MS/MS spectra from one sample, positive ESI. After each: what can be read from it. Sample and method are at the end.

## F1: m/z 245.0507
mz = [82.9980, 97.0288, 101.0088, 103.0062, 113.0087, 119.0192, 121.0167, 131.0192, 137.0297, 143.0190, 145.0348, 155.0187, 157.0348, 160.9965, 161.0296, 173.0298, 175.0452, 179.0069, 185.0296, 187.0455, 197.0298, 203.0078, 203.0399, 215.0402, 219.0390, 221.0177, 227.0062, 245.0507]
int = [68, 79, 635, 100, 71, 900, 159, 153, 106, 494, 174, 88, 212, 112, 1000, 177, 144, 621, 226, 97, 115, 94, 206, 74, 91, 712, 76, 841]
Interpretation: Precursor loses C2H2O to 203.0399, C2H4O2 to 185.0296. No formula scored well. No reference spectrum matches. Collision energy 27.5.

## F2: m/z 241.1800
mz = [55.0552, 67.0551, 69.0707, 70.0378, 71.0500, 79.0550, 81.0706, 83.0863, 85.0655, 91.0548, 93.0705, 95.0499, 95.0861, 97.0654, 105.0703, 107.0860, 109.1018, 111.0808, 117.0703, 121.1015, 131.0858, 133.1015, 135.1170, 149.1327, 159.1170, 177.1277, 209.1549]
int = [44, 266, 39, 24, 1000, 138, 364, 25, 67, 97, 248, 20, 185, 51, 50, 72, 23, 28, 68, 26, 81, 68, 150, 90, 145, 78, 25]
annotation = ["C4H7+", "C5H7+", "", "", "C4H7O+", "C6H7+", "C6H9+", "", "C5H9O+", "C7H7+", "C7H9+", "", "C7H11+", "C6H9O+", "C8H9+", "C8H11+", "", "", "C9H9+", "", "C10H11+", "", "C10H15+", "C11H17+", "C12H15+", "C12H17O+", ""]
Interpretation: Likely formula C14H24O3 ([M+H]+, ion C14H25O3+). Estimated probability 0.87. Collision energy 27.5.
Possible structures for C14H24O3 [M+H]+ (probability): methyl 12-methoxydodeca-9,11-dienoate, COC=CC=CCCCCCCCC(=O)OC (0.21); other (0.79)

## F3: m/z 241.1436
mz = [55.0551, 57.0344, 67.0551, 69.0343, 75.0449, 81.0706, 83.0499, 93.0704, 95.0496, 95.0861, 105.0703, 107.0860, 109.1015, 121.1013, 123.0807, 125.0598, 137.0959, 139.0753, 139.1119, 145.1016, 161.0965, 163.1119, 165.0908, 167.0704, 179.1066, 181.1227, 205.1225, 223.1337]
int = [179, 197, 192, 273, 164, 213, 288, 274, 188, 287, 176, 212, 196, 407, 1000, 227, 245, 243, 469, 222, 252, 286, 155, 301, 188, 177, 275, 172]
annotation = ["C4H7+", "C3H5O+", "C5H7+", "C4H5O+", "C3H7O2+", "C6H9+", "C5H7O+", "C7H9+", "C6H7O+", "C7H11+", "C8H9+", "C8H11+", "C8H13+", "C9H13+", "C8H11O+", "C7H9O2+", "C9H13O+", "C8H11O2+", "C9H15O+", "C11H13+", "C11H13O+", "C11H15O+", "C10H13O2+", "C9H11O3+", "C11H15O2+", "C11H17O2+", "C13H17O2+", "C13H19O3+"]
Interpretation: Likely formula C13H20O4 ([M+H]+, ion C13H21O4+). Estimated probability 0.84. Collision energy 27.5.
Possible structures for C13H20O4 [M+H]+ (probability): CC1=CC(=O)CC(C)(C)C1C(=O)C(O)C(C)O (in silico) (0.13); CC1=CC(=O)CC(C)(C)C12OC(C)C(O)C2O (0.06); other (0.81)

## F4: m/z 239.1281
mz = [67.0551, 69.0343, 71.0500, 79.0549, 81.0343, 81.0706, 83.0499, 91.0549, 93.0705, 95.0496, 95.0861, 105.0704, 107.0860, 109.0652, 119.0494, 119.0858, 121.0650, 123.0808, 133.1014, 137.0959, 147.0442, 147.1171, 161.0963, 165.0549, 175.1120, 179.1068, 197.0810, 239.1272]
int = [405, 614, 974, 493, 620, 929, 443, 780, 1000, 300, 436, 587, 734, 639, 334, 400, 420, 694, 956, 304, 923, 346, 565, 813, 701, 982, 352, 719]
annotation = ["C5H7+", "C4H5O+", "C4H7O+", "C6H7+", "C5H5O+", "C6H9+", "C5H7O+", "C7H7+", "C7H9+", "C6H7O+", "C7H11+", "C8H9+", "C8H11+", "C7H9O+", "C8H7O+", "C9H11+", "C8H9O+", "C8H11O+", "C10H13+", "C9H13O+", "", "C11H15+", "C11H13O+", "C9H9O3+", "C12H15O+", "C11H15O2+", "C10H13O4+", "C13H19O4+ precursor"]
Interpretation: Likely formula C13H18O4 ([M+H]+, ion C13H19O4+). Estimated probability 0.84. Collision energy 27.5.

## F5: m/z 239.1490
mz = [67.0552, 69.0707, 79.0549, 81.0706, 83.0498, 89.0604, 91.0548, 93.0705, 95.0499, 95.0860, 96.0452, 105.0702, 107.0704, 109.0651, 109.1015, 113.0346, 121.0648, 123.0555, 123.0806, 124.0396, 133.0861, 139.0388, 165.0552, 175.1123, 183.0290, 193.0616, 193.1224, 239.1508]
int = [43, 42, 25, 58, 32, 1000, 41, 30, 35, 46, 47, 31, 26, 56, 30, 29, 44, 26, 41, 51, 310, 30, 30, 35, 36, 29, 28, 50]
annotation = ["C5H7+", "C5H9+", "", "C6H9+", "", "C4H9O2+", "C7H7+", "", "", "C7H11+", "", "", "", "C7H9O+", "", "", "C8H9O+", "", "C8H11O+", "", "C6H13O3+", "", "", "", "", "", "", "C10H23O6+ precursor"]
Interpretation: [M+H]+ of C10H22O6, probably pentaethylene glycol, OCCOCCOCCOCCOCCO. Estimated probability 0.85. Collision energy 27.5.
Possible structures for C10H22O6 [M+H]+ (probability): pentaethylene glycol, OCCOCCOCCOCCOCCO (0.85); other (0.15)

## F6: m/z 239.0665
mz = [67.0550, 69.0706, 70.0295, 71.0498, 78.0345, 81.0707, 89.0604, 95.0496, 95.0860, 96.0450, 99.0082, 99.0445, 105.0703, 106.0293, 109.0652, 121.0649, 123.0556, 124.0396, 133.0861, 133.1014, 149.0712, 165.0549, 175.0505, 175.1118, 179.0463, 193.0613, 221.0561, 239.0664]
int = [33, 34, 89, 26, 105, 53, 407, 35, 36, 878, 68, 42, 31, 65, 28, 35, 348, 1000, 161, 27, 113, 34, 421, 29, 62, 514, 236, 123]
annotation = ["", "", "C3H4NO+", "", "C5H4N+", "C6H9+", "", "", "", "C5H6NO+", "C4H3O3+", "C5H7O2+", "", "C6H4NO+", "", "", "C6H7N2O+", "C6H6NO2+", "", "", "C8H9N2O+", "", "C9H7N2O2+", "", "C8H7N2O3+", "C9H9N2O3+", "C10H9N2O4+", "C10H11N2O5+ precursor"]
Interpretation: [M+H]+ of C10H10N2O5; best candidate, uncertain: 2-(pyridine-2-carbonylamino)butanedioic acid, O=C(O)CC(NC(=O)c1ccccn1)C(=O)O. Estimated probability 0.67. Collision energy 27.5.
Possible structures for C10H10N2O5 [M+H]+ (probability): 2-(pyridine-2-carbonylamino)butanedioic acid, O=C(O)CC(NC(=O)c1ccccn1)C(=O)O (0.67); other (0.33)

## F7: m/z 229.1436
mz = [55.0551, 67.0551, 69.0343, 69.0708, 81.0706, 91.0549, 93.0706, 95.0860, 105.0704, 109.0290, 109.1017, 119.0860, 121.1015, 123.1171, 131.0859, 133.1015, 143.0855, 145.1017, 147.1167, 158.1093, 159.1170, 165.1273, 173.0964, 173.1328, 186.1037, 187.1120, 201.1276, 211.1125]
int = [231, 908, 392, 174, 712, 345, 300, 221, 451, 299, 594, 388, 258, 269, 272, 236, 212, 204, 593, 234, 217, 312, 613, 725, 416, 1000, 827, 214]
annotation = ["C4H7+", "C5H7+", "C4H5O+", "C5H9+", "C6H9+", "C7H7+", "C7H9+", "C7H11+", "C8H9+", "C6H5O2+", "C8H13+", "C9H11+", "C9H13+", "C9H15+", "C10H11+", "C10H13+", "C11H11+", "C11H13+", "C11H15+", "C12H14+•", "", "C11H17O+", "", "", "", "", "", ""]
Interpretation: Likely formula C12H20O4 ([M+H]+, ion C12H21O4+). Estimated probability 1.00. Collision energy 27.5.

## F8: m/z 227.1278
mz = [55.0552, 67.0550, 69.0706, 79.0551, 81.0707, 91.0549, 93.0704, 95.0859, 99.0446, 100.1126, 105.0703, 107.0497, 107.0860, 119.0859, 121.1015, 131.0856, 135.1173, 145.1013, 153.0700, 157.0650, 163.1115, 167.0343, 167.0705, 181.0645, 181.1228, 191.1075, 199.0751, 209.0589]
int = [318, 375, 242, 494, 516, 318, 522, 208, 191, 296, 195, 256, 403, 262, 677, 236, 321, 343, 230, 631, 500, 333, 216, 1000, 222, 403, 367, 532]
annotation = ["C4H7+", "C5H7+", "C5H9+", "C6H7+", "C6H9+", "C7H7+", "C7H9+", "C7H11+", "C5H7O2+", "", "C8H9+", "C7H7O+", "C8H11+", "C9H11+", "C9H13+", "C10H11+", "C10H15+", "C11H13+", "", "C11H9O+", "C11H15O+", "", "C9H11O3+", "", "C11H17O2+", "C12H15O2+", "", ""]
Interpretation: Likely formula C12H18O4 ([M+H]+, ion C12H19O4+). Estimated probability 0.91. Collision energy 27.5.

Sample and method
Source given for the study: Calliandra haematocephala
MS platform: Q Exactive
Study: Reference metabolome of Calliandra haematocephala, several tissues, redundant spectra removed
